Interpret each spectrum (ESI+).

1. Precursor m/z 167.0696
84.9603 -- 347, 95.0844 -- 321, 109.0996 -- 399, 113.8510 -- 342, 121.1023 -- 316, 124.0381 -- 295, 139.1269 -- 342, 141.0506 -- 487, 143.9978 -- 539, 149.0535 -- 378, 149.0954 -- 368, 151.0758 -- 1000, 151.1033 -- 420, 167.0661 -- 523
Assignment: No formula scored well. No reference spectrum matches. Eluted at 1.6 min.

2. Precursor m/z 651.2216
127.0426 -- 75, 157.0484 -- 69, 209.1484 -- 66, 220.1267 -- 82, 259.0154 -- 71, 269.0571 -- 84 (C17H10NaO2+), 286.1212 -- 67, 308.1185 -- 66, 337.1046 -- 1000 (C18H18NaO5+), 338.1052 -- 198, 339.1109 -- 117, 413.1381 -- 73, 417.1924 -- 83 (C23H29O7+), 505.1352 -- 66
Assignment: Ion formula probably C36H36NaO10+. Confidence 0.55. Eluted at 1.8 min.

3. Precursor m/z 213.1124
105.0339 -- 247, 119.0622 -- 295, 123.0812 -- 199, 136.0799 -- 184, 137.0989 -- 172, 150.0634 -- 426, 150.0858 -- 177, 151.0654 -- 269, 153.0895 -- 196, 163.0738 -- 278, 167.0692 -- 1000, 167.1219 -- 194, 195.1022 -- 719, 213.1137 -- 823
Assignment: Ion formula probably C11H17O4+. The call may need more than this one scan. Eluted at 2.3 min.

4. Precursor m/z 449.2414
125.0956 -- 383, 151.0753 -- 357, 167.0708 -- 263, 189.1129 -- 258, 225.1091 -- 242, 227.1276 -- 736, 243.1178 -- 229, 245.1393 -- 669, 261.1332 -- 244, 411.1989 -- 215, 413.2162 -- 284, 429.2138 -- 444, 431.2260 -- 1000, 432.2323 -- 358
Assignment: Tentative formulas, best first: C21H37O10+ (79% of fragment height). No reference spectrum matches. Eluted at 3.9 min.

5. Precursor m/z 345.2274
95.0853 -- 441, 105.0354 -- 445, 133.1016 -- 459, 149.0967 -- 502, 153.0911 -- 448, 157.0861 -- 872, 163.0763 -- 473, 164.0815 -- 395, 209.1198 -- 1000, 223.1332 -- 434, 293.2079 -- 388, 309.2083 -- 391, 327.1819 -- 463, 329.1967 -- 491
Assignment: Small ions: 149.0967 C10H13O+, 133.1016 C10H13+, 95.0853 C7H11+. No formula scored well. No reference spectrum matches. Eluted at 4.0 min.

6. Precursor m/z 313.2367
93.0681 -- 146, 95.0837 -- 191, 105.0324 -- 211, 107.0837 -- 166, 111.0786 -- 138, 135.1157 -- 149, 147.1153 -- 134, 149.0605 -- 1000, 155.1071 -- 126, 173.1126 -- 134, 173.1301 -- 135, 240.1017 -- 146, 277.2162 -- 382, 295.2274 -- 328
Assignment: Ion formula C18H33O4+; adduct and structure open. This scan alone may not settle the call. Eluted at 4.3 min.

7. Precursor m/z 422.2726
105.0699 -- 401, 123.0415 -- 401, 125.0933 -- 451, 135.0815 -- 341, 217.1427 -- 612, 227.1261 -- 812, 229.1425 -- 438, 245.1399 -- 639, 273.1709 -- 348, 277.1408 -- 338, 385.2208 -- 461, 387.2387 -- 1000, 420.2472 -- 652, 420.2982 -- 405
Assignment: Small ions: 105.0699 C8H9+. No formula scored well. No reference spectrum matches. Eluted at 4.3 min.

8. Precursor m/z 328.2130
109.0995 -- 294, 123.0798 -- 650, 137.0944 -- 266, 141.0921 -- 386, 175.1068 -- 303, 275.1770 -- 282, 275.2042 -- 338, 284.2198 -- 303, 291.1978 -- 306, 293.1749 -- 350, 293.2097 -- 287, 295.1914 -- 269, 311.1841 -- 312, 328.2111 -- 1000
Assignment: Precursor loses H2O + NH3 to 293.1749. No formula scored well. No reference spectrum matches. Eluted at 4.4 min.

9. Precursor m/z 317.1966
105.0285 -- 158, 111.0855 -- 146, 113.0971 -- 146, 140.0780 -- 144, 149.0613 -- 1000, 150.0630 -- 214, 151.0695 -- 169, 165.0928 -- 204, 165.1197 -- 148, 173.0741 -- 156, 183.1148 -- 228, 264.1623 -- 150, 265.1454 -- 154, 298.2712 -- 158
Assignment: Small ions: 113.0971 C7H13O+. No formula scored well. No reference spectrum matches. Eluted at 4.5 min.

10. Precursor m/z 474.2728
95.0495 -- 407 (C6H7O+), 163.0763 -- 335 (C10H11O2+), 213.1108 -- 641, 227.1228 -- 323, 231.1247 -- 456 (C12H15N4O+), 233.0757 -- 343 (C6H11N5O5+•), 261.1121 -- 798 (C15H17O4+), 273.1864 -- 411 (C18H25O2+), 295.1896 -- 411 (C17H27O4+), 439.2351 -- 1000 (C24H31N4O4+ loss of H2O + NH3), 453.2856 -- 436, 455.1950 -- 323, 457.2537 -- 335, 457.2693 -- 375 (C24H35N5O4+•)
Assignment: Ion formula probably C24H36N5O5+. Confidence 0.57. Eluted at 4.6 min.

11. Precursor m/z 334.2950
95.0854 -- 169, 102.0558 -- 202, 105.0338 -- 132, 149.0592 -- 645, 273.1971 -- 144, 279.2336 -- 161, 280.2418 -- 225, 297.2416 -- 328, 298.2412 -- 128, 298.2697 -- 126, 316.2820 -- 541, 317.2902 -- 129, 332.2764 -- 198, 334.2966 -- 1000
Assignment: Ion formula probably C18H40NO4+. Another ion of the same compound would help confirm this. Eluted at 4.9 min.

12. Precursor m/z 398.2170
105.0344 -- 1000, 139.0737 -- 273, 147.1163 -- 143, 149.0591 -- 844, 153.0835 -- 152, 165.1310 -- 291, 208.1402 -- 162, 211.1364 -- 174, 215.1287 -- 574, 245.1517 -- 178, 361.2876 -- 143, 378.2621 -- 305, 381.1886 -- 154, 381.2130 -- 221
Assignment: Ion formula probably C20H32NO7+. Eluted at 5.1 min.

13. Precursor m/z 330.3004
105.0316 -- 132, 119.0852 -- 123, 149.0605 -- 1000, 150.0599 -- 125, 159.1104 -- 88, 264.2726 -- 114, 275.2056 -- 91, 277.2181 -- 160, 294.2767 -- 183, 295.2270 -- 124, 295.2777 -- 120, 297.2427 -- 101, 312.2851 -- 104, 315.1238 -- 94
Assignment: Ion formula probably C19H40NO3+. Eluted at 5.3 min.

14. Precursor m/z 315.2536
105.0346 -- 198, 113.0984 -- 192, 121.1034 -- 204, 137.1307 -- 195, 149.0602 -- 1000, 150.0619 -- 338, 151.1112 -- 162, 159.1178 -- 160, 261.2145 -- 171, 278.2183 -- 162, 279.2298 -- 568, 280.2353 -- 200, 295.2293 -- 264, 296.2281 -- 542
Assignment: Ion formula probably C18H35O4+. Another ion of the same compound would help confirm this. Some main peaks are unassigned, so the spectrum may be mixed. Eluted at 5.3 min.

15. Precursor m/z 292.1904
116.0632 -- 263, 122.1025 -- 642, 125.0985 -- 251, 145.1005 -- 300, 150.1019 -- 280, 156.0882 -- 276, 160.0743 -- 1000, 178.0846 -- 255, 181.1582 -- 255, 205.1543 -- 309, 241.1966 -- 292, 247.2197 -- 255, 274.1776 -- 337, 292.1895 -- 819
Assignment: Ion formula probably C17H26NO3+. This scan alone may not settle the call. Some main peaks are unassigned, so the spectrum may be mixed. Eluted at 5.5 min.

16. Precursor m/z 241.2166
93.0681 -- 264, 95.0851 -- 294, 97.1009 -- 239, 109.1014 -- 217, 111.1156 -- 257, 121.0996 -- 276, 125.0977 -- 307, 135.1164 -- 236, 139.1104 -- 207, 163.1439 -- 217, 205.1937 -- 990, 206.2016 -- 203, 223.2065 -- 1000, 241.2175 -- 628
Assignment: Ion formula C15H29O2+; adduct and structure open. Another ion of the same compound would help confirm this. Eluted at 7.0 min.

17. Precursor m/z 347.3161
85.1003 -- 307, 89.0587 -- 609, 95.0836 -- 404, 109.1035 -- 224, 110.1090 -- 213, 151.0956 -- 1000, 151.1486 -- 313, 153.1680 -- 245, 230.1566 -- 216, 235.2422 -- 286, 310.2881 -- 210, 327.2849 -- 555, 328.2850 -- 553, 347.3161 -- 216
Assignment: Ion formula probably C20H43O4+. Some main peaks are unassigned, so the spectrum may be mixed. Eluted at 7.5 min.

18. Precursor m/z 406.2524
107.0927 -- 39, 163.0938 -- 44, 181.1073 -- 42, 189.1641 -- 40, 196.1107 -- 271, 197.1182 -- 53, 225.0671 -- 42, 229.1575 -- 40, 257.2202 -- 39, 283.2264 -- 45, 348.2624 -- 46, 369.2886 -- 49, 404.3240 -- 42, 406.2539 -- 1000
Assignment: No formula scored well. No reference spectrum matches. Eluted at 8.0 min.

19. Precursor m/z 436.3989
89.0598 -- 113, 133.0863 -- 159, 149.0272 -- 76, 171.1389 -- 78 (C10H19O2+), 195.1230 -- 162 (C8H19O5+), 239.1478 -- 94, 251.1448 -- 109, 271.2665 -- 80, 419.3737 -- 1000 (C24H51O5+ loss of NH3), 419.4565 -- 89, 420.3731 -- 243, 421.3520 -- 240, 422.3607 -- 86, 436.3948 -- 82 (C24H54NO5+ precursor)
Assignment: [M+NH4]+ of C24H50O5; a weak lead is 2-[2-[2-(2-hexadecoxyethoxy)ethoxy]ethoxy]ethanol, CCCCCCCCCCCCCCCCOCCOCCOCCOCCO or something close to it. Confidence 0.51. Eluted at 8.1 min.
Chance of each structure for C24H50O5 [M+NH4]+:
  2-[2-[2-(2-hexadecoxyethoxy)ethoxy]ethoxy]ethanol, CCCCCCCCCCCCCCCCOCCOCCOCCOCCO 0.51
  not listed 0.49

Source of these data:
Sample origin: Homo sapiens
Instrument: maXis
Preparation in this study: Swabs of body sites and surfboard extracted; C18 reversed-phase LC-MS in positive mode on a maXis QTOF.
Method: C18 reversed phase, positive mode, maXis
Material: skin swab: Chest
Data set: Surferbiome Ireland
